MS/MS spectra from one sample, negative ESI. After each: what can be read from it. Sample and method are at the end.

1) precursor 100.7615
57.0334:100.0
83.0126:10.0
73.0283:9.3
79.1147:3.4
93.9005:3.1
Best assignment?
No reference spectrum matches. Formula: undetermined. The spectrum may be mixed. Elutes at 6.3 min. Energy setting: 35.

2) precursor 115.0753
115.0754:100.0 (C6H11O2- (precursor))
71.0490:17.2 (C4H7O-)
71.0126:12.4 (C3H3O2-)
59.0127:7.2 (C2H3O2-)
73.0395:3.9
74.9926:3.7
65.9523:3.6
97.9300:3.3
78.0005:3.1
101.0321:2.7
86.1161:2.7
62.0213:2.6
62.9696:2.3
Best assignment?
Ion C6H11O2-, likely [M-H]- of C6H12O2; structure open. A better scan would help confirm this. (p = 0.78). Elutes at 6.2 min. Energy setting: 35.
Structure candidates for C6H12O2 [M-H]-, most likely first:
  CCC(C)CC(=O)O 0.12
  4-Methylvaleric acid, CC(C)CCC(=O)O 0.10
  2-Methylvaleric Acid, CCCC(C)C(=O)O 0.08
  3,3-dimethylbutyric acid, CC(C)(C)CC(=O)O 0.07
  2,3-dimethylbutyric acid, CC(C)C(C)C(=O)O 0.05
  none of these 0.58

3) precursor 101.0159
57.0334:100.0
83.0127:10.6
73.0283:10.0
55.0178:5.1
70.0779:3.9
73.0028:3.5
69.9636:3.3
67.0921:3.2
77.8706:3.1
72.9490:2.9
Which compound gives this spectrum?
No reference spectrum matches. Formula: undetermined. The spectrum may be mixed. Elutes at 6.3 min. Energy setting: 35.

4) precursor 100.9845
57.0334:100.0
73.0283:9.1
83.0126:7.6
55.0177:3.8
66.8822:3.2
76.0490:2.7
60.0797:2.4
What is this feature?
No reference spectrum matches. Formula: undetermined. The spectrum may be mixed. Elutes at 6.4 min. Energy setting: 35.

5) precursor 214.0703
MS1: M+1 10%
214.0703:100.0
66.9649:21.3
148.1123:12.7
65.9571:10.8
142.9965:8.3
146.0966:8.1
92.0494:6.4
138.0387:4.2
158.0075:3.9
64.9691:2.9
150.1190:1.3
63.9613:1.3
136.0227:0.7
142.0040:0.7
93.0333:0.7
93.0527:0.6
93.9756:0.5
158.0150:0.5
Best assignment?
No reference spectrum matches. Formula: undetermined. Mass differences fit C4H8 to 158.0075. Low-mass fragments fit 142.9965 C5H3O5-. Elutes at 6.7 min. Energy setting: 35.

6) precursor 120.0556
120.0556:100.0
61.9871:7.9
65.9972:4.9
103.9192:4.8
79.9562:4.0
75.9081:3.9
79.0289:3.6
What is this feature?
Tentative composition C6H6N3-. A better scan would help confirm this. Elutes at 6.3 min. Energy setting: 35.

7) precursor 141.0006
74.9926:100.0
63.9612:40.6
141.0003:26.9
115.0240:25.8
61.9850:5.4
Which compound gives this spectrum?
Tentative composition C6H5O2S-. A better scan would help confirm this. Much of the strong signal is not assigned to this ion. Elutes at 5.8 min. Energy setting: 35.

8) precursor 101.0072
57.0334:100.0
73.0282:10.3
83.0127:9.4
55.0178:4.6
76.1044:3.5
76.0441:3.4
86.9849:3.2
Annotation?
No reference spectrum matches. Formula candidates: C4H5OS- (51% of fragment height). The spectrum may be mixed. Elutes at 6.2 min. Energy setting: 35.

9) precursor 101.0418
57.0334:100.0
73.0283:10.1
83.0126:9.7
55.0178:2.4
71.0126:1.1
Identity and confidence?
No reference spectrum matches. Formula: undetermined. The spectrum may be mixed. Elutes at 6.3 min. Energy setting: 35.

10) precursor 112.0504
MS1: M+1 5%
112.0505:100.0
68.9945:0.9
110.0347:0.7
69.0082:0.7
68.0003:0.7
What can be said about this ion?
Ion formula C4H6N3O-; adduct and structure open. Elutes at 5.8 min. Energy setting: 35.

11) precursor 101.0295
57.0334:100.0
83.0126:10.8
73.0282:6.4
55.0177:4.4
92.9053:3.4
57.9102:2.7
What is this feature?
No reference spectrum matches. Formula: undetermined. The spectrum may be mixed. Elutes at 6.3 min. Energy setting: 35.

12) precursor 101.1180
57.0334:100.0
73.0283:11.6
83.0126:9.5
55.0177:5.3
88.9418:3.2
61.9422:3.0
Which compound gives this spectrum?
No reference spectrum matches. Formula: undetermined. The spectrum may be mixed. Elutes at 6.0 min. Energy setting: 35.

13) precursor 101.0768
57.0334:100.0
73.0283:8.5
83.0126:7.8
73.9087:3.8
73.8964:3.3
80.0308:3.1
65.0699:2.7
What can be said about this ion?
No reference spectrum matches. Formula: undetermined. The spectrum may be mixed. Elutes at 6.2 min. Energy setting: 35.

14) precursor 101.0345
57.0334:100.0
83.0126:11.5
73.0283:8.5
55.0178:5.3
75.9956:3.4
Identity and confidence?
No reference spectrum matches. Formula candidates: C3H5N2O2- (74% of fragment height). Low-mass fragments fit 73.0283 C3H5O2-, 57.0334 C3H5O-, 55.0178 C3H3O-. The spectrum may be mixed. Elutes at 6.2 min. Energy setting: 35.

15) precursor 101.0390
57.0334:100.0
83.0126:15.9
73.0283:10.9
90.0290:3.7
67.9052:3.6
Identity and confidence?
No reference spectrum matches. Formula: undetermined. The spectrum may be mixed. Elutes at 6.4 min. Energy setting: 35.

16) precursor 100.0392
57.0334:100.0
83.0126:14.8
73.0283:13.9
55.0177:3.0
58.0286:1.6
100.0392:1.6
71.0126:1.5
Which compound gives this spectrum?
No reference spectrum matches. Formula: undetermined. Mass differences fit NH3 to 83.0126, HCN to 73.0283, HNCO to 57.0334. Low-mass fragments fit 73.0283 C3H5O2-, 57.0334 C3H5O-. Elutes at 6.3 min. Energy setting: 35.

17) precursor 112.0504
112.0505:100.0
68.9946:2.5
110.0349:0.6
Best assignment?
Ion formula C4H6N3O-; adduct and structure open. A better scan would help confirm this. Elutes at 6.0 min. Energy setting: 35.

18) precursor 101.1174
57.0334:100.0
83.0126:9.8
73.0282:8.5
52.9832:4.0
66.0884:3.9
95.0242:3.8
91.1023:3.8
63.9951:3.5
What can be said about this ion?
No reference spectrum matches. Formula: undetermined. The spectrum may be mixed. Elutes at 6.4 min. Energy setting: 35.

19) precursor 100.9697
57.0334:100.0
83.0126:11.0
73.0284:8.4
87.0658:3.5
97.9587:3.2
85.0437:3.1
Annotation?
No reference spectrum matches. Formula: undetermined. The spectrum may be mixed. Elutes at 6.3 min. Energy setting: 35.

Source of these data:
Acquired on: Q Exactive
Study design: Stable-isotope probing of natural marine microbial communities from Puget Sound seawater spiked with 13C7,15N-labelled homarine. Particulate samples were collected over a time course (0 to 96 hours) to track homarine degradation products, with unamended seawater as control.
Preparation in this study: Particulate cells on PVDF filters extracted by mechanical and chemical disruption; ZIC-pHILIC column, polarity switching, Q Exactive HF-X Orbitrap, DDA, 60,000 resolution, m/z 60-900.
Sample: material: standard mix of compounds in water; run type: standard; method: HILIC negative mode DDA; chromatography: HILIC; SeQuant ZIC- pHILIC (150 x 2.1mm,5um)
Project: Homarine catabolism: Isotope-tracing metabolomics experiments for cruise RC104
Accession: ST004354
